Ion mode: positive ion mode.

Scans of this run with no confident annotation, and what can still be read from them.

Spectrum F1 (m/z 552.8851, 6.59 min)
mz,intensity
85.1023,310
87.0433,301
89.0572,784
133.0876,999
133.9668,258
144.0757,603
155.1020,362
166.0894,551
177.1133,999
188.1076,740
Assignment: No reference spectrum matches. Formula: undetermined. Low-mass fragments fit 144.0757 C5H10N3O2+, 87.0433 C4H7O2+, 85.1023 C6H13+.

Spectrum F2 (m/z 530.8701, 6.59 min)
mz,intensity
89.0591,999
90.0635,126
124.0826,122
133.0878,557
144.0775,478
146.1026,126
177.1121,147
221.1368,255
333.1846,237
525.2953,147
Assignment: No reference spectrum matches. Formula: undetermined. Low-mass fragments fit 89.0591 C4H9O2+. Commonly read as 89.0591 (polyethylene glycol unit), though other structures fit.

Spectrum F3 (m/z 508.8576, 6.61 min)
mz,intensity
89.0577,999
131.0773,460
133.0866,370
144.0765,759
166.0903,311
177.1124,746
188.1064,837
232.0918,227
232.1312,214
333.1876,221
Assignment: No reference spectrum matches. Formula: undetermined. Low-mass fragments fit 133.0866 C6H13O3+. Commonly read as 133.0866 (polyethylene glycol unit), though other structures fit.

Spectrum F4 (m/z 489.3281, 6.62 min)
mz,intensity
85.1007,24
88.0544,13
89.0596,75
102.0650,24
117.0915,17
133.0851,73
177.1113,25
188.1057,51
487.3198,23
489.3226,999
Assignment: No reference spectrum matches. Formula: undetermined. Low-mass fragments fit 117.0915 C6H13O2+, 89.0596 C4H9O2+, 85.1007 C6H13+. Commonly read as 89.0596 (polyethylene glycol unit), though other structures fit.

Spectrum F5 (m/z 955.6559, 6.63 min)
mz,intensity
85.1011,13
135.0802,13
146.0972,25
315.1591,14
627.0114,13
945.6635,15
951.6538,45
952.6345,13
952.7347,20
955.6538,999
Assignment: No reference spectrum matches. Formula: undetermined. Low-mass fragments fit 146.0972 C10H12N+, 85.1011 C6H13+.

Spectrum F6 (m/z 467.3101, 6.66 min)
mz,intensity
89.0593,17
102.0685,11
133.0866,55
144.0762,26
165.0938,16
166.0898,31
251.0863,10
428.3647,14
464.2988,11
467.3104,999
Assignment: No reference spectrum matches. Formula: undetermined. Low-mass fragments fit 144.0762 C5H10N3O2+, 133.0866 C6H13O3+, 89.0593 C4H9O2+. Commonly read as 133.0866 (polyethylene glycol unit), 89.0593 (polyethylene glycol unit), though other structures fit.

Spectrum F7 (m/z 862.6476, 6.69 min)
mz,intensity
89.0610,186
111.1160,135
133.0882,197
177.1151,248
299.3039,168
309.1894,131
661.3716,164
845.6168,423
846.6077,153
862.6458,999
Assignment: Best ion formula, uncertain: C43H92NO15+.

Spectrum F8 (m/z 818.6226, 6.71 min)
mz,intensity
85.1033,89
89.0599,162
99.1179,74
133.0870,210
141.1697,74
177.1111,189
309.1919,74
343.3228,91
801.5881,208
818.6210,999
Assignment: Best ion formula, uncertain: C41H88NO14+.

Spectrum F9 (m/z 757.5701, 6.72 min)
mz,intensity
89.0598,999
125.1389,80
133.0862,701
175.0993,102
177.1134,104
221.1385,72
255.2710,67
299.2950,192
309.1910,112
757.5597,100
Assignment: Best ion formula, uncertain: C39H81O13+. Estimated probability 0.60.
Structure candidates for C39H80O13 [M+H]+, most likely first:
- CCCCCCCCCCCCCCCOCCOCCOCCOCCOCCOCCOCCOCCOCCOCCOCCOCCO, p=0.22
- not listed, p=0.78
Annotated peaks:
- 89.0598 C4H9O2+
- 133.0862 C6H13O3+
- 221.1385 C10H21O5+
- 299.2950 C19H39O2+
- 309.1910 C14H29O7+
- 757.5597 C39H81O13+ precursor

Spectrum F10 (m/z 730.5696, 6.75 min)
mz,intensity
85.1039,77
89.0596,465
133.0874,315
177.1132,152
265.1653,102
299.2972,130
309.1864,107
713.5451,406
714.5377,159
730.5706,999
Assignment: Best ion formula, uncertain: C37H80NO12+. Likely class: Organooxygen compounds. Estimated probability 0.74.
Annotated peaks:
- 89.0596 C4H9O2+
- 177.1132 C8H17O4+
- 265.1653 C12H25O6+
- 309.1864 C21H25O2+
- 713.5451 C37H77O12+ (NH3 lost)
- 714.5377 C36H76NO12+ (CH4 lost)
- 730.5706 C37H80NO12+ precursor

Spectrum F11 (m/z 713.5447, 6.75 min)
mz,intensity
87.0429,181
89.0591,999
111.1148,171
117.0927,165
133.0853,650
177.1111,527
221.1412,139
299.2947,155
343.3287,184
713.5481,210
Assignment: Best ion formula, uncertain: C37H77O12+. A better scan would help confirm this. Estimated probability 0.76.
Structure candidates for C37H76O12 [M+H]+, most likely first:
- CCCCCCCCCCCCCCCOCCOCCOCCOCCOCCOCCOCCOCCOCCOCCOCCO, p=0.17
- not listed, p=0.83
Annotated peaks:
- 89.0591 C4H9O2+
- 133.0853 C6H13O3+
- 177.1111 C8H17O4+
- 299.2947 C19H39O2+
- 713.5481 C37H77O12+ precursor

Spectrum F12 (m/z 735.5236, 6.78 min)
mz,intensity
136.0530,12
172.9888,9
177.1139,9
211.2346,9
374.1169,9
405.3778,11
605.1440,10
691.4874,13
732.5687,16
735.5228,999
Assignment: Best ion formula, uncertain: C37H76NaO12+. This ion alone may not settle the call.

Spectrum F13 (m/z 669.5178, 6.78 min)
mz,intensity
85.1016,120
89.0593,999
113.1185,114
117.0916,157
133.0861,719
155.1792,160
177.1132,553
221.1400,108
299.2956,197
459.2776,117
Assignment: Best ion formula, uncertain: C35H73O11+. This ion alone may not settle the call. Estimated probability 0.58.
Annotated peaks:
- 85.1016 C6H13+
- 89.0593 C4H9O2+
- 117.0916 C6H13O2+
- 133.0861 C6H13O3+
- 155.1792 C11H23+
- 177.1132 C8H17O4+
- 299.2956 C19H39O2+
- 459.2776 C20H43O11+

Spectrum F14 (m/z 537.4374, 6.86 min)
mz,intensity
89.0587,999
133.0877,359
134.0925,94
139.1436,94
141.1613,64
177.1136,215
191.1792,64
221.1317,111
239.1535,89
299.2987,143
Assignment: Likely formula C29H60O8 ([M+H]+, ion C29H61O8+). A better scan would help confirm this. Estimated probability 0.90.
Structure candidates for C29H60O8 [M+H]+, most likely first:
- CCCCCCCCCCCCCCCOCCOCCOCCOCCOCCOCCOCCO, p=0.30
- CC(C)CCCC(C)CCCC(C)CCOCCOCCOCCOCCOCCOCCOCCO, p=0.03
- not listed, p=0.67
Annotated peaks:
- 191.1792 C14H23+

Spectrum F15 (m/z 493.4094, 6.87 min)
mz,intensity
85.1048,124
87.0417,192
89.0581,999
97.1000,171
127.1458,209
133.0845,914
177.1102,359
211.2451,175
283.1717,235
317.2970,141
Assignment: Ion formula C27H57O7+; adduct and structure open. A better scan would help confirm this. Some main peaks are unassigned, so the spectrum may be mixed.

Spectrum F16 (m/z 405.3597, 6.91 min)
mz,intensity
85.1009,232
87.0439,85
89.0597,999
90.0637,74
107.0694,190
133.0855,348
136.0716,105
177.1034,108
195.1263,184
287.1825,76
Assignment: Likely formula C23H48O5 ([M+H]+, ion C23H49O5+). A better scan would help confirm this. Estimated probability 0.81.
Structure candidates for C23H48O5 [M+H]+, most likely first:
- 2-[2-[2-(2-pentadecoxyethoxy)ethoxy]ethoxy]ethanol, CCCCCCCCCCCCCCCOCCOCCOCCOCCO, p=0.43
- CC(C)CCCC(C)CCCC(C)CCOCCOCCOCCOCCO, p=0.03
- not listed, p=0.54
Annotated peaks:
- 85.1009 C6H13+
- 87.0439 C4H7O2+
- 107.0694 C4H11O3+
